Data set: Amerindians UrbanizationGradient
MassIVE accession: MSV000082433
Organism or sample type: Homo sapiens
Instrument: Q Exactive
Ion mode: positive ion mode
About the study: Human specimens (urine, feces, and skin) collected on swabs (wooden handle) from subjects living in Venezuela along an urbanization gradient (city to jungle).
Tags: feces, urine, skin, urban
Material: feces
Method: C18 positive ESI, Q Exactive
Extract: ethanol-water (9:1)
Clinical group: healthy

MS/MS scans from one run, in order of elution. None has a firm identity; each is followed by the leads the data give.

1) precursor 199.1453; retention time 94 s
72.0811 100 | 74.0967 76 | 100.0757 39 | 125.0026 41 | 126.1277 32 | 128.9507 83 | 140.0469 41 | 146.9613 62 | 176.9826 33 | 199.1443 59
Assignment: Tentatively 3,6-Diisopropylpiperazine-2,5-dione, CC(C)C1NC(=O)C(C(C)C)NC1=O or a related isomer (C10H18N2O2, [M+H]+). Much of the strong signal is not assigned to this ion.

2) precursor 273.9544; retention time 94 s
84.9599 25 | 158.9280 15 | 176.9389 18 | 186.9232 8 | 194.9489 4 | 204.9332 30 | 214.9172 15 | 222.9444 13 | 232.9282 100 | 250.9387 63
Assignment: Likely inorganic or metal-containing ion.

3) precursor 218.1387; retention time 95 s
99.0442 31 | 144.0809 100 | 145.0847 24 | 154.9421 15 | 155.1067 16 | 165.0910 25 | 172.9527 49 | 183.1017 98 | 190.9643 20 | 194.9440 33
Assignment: Ion formula probably C10H20NO4+.

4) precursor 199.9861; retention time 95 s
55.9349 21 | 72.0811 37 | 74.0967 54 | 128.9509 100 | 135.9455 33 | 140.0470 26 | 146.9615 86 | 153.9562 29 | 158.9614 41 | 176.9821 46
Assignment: Likely inorganic or metal-containing ion.

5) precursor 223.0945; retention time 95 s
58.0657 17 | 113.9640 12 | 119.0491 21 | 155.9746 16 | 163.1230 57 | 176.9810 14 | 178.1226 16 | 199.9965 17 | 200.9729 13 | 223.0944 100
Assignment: Ion formula probably C10H16NaO4+. This spectrum alone may not be enough to confirm it.

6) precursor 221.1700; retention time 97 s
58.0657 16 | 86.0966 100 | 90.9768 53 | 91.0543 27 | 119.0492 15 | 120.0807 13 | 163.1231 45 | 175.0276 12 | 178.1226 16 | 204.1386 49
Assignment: Fragments with one fitting formula: 86.0966 C5H12N+, 58.0657 C3H8N+. Commonly read as 86.0966 (leucine or isoleucine immonium), though other structures fit.

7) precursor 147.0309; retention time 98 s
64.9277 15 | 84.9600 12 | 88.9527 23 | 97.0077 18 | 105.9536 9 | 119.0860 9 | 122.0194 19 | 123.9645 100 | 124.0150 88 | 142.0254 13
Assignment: No confident match or formula.

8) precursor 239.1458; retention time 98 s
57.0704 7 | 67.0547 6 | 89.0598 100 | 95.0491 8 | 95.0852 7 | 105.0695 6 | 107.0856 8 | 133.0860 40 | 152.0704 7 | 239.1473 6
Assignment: Fragments with one fitting formula: 107.0856 C8H11+, 105.0695 C8H9+, 95.0852 C7H11+, 67.0547 C5H7+, 57.0704 C4H9+.

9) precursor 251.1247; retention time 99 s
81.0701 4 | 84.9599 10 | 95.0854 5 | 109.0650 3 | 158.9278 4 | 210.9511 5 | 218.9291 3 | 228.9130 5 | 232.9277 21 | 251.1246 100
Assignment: Likely inorganic or metal-containing ion.

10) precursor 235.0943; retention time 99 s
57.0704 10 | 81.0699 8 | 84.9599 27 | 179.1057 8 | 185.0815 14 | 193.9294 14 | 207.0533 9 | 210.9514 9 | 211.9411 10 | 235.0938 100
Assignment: Ion formula probably C11H16NaO4+. Another ion of the same compound would help confirm this.

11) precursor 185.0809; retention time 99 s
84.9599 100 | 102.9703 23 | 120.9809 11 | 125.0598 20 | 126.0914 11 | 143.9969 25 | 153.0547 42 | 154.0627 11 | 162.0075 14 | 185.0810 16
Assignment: Likely formula C9H12O4 ([M+H]+, ion C9H13O4+). Much of the strong signal is not assigned to this ion.

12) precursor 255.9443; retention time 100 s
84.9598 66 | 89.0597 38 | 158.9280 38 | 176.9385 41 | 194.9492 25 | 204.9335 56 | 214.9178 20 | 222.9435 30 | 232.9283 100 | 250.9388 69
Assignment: Likely inorganic or metal-containing ion.

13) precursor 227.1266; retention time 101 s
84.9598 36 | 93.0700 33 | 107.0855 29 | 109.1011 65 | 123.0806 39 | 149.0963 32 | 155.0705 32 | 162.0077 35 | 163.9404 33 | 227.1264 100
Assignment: Fragments with one fitting formula: 155.0705 C8H11O3+, 149.0963 C10H13O+, 109.1011 C8H13+, 107.0855 C8H11+, 93.0700 C7H9+.

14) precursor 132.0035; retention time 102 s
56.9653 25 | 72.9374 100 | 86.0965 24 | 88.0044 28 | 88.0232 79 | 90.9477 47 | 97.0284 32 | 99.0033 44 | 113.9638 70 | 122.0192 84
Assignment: No confident match or formula.

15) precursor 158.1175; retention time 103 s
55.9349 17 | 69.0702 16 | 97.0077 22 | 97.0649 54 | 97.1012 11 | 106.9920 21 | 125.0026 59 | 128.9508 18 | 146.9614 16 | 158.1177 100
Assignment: The ion is C8H16NO2+. A better scan would help confirm this.
